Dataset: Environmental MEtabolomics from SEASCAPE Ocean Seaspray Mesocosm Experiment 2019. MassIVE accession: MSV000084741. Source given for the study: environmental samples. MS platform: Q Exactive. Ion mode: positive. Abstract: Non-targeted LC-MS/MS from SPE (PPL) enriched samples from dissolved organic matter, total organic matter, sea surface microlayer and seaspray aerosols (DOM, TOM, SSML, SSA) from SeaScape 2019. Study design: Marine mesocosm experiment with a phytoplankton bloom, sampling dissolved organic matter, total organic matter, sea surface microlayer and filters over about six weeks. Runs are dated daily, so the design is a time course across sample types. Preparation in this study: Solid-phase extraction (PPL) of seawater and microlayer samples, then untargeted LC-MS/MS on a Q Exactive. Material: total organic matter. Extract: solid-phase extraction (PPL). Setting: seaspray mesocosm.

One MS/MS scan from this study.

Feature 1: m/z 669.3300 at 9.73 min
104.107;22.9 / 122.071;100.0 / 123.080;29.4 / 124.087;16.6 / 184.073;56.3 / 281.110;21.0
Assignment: By mass alone: 123.080 C8H11O+, 122.071 C6H8N3+, 104.107 C5H14NO+.
